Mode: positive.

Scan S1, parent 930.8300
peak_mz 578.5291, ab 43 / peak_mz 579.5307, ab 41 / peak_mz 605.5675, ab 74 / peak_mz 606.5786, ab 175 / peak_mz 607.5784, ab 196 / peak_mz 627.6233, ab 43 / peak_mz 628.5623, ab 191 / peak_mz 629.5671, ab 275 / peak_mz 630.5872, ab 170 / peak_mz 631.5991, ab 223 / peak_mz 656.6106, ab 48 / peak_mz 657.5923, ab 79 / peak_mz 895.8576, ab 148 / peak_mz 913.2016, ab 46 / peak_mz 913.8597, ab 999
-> Best ion formula, uncertain: C59H110NO6+. What was isolated is the M+2 isotope of that ion. RT 4177 s.

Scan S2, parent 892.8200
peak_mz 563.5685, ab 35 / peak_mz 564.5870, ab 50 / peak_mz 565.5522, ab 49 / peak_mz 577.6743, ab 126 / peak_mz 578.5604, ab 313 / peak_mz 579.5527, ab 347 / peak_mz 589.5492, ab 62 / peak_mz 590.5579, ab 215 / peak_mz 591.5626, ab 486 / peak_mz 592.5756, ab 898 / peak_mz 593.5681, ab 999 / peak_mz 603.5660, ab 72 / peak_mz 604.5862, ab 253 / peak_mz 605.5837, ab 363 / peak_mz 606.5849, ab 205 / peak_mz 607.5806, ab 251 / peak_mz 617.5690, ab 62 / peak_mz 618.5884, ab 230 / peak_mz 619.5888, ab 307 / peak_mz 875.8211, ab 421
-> Best ion formula, uncertain: C56H108NO6+. What was isolated is the M+2 isotope of that ion. RT 4181 s.

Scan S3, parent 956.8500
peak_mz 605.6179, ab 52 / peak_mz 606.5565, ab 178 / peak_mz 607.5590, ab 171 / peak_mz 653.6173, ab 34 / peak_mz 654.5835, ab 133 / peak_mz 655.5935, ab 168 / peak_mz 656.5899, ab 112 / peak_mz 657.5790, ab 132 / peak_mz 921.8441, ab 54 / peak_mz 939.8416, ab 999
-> Best ion formula, uncertain: C61H112NO6+. What was isolated is the M+2 isotope of that ion. RT 4187 s.

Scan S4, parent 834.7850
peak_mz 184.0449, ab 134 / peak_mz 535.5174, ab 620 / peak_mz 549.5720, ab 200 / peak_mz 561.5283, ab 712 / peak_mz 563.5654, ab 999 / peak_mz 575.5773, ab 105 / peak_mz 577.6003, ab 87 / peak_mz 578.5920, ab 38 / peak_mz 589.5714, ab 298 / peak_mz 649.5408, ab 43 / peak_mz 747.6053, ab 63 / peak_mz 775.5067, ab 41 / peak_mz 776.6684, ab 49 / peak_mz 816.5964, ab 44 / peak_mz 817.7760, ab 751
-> Best ion formula, uncertain: C53H104NO5+. RT 4188 s.

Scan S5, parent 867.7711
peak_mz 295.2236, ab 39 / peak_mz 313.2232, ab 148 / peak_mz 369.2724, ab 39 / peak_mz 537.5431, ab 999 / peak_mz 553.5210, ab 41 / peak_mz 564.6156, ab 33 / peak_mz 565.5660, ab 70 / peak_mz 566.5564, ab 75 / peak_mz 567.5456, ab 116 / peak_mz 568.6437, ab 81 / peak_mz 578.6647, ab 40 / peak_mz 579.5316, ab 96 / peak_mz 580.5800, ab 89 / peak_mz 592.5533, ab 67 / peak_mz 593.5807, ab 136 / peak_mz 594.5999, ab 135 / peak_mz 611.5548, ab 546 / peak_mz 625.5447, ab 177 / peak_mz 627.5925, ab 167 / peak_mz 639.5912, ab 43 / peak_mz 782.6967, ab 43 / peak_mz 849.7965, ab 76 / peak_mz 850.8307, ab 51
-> Best ion formula, uncertain: C57H103O5+. A better scan would help confirm this. RT 4190 s.

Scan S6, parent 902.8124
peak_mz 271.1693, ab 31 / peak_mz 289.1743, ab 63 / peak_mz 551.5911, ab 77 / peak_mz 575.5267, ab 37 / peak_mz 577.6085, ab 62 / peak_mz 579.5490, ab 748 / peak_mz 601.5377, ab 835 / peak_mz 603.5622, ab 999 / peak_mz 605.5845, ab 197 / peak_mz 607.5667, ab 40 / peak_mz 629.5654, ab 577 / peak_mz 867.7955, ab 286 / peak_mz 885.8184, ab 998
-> Composition C57H108NO6+; not identified further. RT 4195 s.

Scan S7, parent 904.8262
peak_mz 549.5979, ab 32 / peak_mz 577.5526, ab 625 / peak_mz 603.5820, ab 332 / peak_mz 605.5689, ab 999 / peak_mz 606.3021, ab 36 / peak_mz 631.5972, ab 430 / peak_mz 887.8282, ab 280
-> Best ion formula, uncertain: C57H110NO6+. Confidence 0.78. RT 4202 s.
Peaks:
887.8282 = C57H109NO5+•
631.5972 = C42H79O3+
577.5526 = C38H73O3+

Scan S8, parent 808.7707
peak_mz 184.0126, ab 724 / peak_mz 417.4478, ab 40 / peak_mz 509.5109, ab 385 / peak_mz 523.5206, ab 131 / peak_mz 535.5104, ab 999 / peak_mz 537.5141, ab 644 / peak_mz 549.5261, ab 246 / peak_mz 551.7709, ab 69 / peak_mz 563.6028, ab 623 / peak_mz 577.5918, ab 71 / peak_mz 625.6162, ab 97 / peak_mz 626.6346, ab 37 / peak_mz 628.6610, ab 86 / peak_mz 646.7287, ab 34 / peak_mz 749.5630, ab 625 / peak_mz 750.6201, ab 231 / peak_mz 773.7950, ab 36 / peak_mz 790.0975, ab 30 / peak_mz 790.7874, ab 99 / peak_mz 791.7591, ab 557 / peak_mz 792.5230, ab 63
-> Best ion formula, uncertain: C51H102NO5+. RT 4203 s.

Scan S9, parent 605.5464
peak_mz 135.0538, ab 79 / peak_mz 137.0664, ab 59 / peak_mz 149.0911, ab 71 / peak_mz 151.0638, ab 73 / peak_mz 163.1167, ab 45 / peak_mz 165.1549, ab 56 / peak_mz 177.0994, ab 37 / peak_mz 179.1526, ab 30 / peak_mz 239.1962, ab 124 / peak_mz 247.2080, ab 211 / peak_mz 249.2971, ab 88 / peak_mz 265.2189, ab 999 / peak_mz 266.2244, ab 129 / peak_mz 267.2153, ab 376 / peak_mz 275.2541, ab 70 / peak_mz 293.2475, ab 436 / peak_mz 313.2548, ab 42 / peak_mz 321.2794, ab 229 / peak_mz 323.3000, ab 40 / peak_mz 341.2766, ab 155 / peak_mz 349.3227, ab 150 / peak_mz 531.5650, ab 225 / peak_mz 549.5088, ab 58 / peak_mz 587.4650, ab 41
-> Best ion formula, uncertain: C39H73O4+. RT 4207 s.

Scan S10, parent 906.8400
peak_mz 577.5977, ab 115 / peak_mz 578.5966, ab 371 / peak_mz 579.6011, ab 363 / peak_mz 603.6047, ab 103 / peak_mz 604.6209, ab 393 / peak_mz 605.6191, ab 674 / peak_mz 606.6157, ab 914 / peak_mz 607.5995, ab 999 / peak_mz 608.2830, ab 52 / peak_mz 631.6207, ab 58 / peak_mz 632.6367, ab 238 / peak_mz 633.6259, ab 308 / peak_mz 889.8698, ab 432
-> Best ion formula, uncertain: C57H112NO6+. A better scan would help confirm this. Confidence 0.73. RT 4209 s.
Peaks:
607.5995 = C40H79O3+
606.6157 = C40H80NO2+
605.6191 = C41H81O2+
603.6047 = C41H79O2+

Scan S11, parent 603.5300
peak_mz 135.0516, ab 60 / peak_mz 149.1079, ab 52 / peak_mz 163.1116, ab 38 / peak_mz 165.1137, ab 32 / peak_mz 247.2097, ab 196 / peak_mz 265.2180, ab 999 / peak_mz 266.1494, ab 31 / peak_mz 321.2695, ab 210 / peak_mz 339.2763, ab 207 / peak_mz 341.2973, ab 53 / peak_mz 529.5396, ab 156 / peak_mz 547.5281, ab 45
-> Best ion formula, uncertain: C39H71O4+. A better scan would help confirm this. RT 4211 s.

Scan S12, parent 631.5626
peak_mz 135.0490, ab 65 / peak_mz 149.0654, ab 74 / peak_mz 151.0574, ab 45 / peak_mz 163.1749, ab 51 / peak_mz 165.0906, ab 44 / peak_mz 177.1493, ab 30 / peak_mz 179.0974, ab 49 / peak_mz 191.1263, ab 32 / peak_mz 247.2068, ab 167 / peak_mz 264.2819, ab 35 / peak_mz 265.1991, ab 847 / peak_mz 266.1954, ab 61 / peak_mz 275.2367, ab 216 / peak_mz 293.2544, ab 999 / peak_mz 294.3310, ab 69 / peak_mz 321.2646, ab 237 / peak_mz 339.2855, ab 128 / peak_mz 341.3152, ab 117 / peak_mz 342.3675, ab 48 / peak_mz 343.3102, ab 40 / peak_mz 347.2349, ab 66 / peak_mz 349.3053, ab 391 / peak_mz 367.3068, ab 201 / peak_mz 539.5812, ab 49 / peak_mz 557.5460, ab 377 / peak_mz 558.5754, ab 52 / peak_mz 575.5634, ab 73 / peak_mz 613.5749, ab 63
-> Best ion formula, uncertain: C41H75O4+. A better scan would help confirm this. RT 4213 s.

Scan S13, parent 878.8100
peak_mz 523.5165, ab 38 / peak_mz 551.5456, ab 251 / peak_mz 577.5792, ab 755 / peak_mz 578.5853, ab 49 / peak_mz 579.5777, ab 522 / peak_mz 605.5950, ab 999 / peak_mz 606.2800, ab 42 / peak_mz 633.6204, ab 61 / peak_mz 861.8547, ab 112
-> Best ion formula, uncertain: C55H108NO6+. A better scan would help confirm this. RT 4216 s.

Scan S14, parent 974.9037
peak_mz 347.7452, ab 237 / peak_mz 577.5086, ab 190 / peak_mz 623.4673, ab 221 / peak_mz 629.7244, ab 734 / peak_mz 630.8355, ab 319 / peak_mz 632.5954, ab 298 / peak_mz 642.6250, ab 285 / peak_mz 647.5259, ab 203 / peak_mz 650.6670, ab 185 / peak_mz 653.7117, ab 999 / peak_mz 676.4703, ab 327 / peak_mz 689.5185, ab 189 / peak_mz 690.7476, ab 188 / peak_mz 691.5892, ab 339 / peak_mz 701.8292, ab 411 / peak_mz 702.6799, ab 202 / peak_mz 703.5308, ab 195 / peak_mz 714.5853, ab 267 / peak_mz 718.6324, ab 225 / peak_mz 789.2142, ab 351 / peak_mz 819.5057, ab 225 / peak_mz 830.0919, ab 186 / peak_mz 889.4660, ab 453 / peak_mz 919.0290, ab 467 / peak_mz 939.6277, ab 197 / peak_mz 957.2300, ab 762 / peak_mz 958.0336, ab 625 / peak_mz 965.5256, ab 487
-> Best ion formula, uncertain: C62H120NO6+. RT 4222 s.

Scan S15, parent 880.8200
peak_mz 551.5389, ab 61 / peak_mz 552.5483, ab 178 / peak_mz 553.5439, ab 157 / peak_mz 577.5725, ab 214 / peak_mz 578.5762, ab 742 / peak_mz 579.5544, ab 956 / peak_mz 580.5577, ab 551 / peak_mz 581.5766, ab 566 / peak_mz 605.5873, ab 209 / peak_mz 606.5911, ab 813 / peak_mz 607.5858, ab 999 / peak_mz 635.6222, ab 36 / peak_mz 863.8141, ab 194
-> Best ion formula, uncertain: C55H108NO6+. What was isolated is the M+2 isotope of that ion. RT 4223 s.

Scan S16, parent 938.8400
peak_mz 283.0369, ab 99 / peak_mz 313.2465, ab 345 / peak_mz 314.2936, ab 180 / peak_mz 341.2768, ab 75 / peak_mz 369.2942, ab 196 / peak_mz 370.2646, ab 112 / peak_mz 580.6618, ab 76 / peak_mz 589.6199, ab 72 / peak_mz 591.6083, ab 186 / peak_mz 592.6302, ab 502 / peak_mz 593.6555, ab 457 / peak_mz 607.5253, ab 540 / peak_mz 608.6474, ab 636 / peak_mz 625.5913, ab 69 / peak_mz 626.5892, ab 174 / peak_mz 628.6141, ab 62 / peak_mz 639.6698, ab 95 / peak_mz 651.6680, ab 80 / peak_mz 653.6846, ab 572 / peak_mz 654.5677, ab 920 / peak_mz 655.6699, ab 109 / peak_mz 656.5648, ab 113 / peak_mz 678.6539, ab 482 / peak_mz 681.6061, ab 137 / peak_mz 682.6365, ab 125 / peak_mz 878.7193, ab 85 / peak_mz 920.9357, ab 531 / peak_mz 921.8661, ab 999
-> Best ion formula, uncertain: C61H110NO5+. What was isolated is the M+2 isotope of that ion. RT 4226 s.

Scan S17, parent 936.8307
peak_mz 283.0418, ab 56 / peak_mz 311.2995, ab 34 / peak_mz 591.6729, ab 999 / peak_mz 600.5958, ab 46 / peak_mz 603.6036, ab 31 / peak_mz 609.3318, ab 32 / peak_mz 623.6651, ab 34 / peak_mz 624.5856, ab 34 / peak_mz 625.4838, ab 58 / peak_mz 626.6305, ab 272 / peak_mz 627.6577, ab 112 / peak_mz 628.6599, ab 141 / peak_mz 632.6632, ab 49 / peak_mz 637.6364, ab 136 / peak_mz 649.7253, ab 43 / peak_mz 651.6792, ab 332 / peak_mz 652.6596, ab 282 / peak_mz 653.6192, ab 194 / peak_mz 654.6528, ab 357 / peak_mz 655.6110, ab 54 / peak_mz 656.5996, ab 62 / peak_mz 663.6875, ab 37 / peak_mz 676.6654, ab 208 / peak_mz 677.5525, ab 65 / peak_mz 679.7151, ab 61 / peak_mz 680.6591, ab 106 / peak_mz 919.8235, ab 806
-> Best ion formula, uncertain: C61H110NO5+. A better scan would help confirm this. RT 4228 s.

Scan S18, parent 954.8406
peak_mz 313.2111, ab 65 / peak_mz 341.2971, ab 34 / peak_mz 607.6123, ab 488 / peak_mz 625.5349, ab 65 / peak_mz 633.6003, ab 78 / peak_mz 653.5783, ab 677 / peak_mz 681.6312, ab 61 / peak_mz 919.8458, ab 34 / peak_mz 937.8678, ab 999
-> Composition C61H112NO6+; not identified further. A better scan would help confirm this. RT 4229 s.

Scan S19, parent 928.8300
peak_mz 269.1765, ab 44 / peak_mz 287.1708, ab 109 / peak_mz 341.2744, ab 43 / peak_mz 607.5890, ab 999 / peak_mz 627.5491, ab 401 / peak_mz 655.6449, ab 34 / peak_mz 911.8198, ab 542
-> Best ion formula, uncertain: C59H110NO6+. A better scan would help confirm this. Confidence 0.69. RT 4230 s.

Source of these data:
Species: Homo sapiens
Instrument: LTQ Orbitrap Velos
Preparation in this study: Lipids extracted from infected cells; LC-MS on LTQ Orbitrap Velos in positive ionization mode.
Dose: MOI 5
Strain: 2B4
Method: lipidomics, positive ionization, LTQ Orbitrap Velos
Treatment: icSARS-CoV infection
Material: cells
Time: 12 h post-infection
Project: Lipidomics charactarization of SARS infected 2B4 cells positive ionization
